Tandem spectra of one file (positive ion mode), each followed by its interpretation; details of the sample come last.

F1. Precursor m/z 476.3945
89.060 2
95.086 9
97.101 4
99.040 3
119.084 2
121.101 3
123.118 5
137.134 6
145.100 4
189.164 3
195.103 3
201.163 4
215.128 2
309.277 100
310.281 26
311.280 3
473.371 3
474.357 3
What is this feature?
Tentative composition C26H54NO6+. Some main peaks are unassigned, so the spectrum may be mixed. tR 9.0 min.

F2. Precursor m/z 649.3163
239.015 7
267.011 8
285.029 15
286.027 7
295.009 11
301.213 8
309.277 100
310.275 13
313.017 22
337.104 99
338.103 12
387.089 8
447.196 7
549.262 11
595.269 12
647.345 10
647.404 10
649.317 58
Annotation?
Formula candidates: C29H49N2O14+, score 0.22. tR 9.0 min.

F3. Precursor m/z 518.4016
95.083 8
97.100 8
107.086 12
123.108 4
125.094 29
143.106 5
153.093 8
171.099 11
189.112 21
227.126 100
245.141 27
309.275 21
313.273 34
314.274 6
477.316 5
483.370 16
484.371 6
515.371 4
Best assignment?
Tentative composition C28H56NO7+. A better scan would help confirm this. tR 9.1 min.
Assigned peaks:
313.273: C19H37O3+
245.141: C15H19NO2+•
227.126: C12H19O4+
189.112: C9H17O4+
143.106: C8H15O2+
107.086: C8H11+
97.100: C7H13+

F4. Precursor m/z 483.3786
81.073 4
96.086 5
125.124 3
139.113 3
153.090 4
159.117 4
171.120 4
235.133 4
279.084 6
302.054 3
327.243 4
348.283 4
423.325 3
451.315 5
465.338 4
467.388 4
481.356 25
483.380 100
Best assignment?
Tentative composition C30H52NaO3+. A better scan would help confirm this. tR 9.0 min.

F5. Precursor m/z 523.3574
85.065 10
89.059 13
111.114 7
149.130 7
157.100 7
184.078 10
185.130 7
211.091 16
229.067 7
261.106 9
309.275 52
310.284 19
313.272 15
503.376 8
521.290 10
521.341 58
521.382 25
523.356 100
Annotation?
Tentative composition C28H52NaO7+. A better scan would help confirm this. tR 9.1 min.

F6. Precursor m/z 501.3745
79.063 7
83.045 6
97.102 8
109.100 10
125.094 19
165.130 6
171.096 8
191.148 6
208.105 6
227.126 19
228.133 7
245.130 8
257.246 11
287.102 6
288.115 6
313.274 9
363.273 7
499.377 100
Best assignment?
Tentative composition C28H53O7+. A better scan would help confirm this. Some main peaks are unassigned, so the spectrum may be mixed. tR 9.1 min.

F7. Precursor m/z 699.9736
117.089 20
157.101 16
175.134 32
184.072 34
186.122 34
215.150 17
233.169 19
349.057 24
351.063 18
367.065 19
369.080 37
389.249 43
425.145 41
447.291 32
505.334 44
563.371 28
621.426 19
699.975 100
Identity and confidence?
Fragments with one fitting formula: 157.101 C12H13+. tR 9.1 min.

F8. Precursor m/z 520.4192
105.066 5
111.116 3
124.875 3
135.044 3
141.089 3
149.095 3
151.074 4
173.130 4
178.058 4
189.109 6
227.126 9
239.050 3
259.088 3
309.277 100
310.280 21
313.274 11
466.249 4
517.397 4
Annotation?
Ion formula C28H58NO7+; adduct and structure open. A better scan would help confirm this. Some main peaks are unassigned, so the spectrum may be mixed. tR 9.0 min.

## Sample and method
Organism or sample type: Homo sapiens
MS platform: maXis
Study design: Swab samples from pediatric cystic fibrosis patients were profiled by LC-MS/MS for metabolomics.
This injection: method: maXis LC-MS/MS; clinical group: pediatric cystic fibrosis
Project: Pediatric CF samples
MassIVE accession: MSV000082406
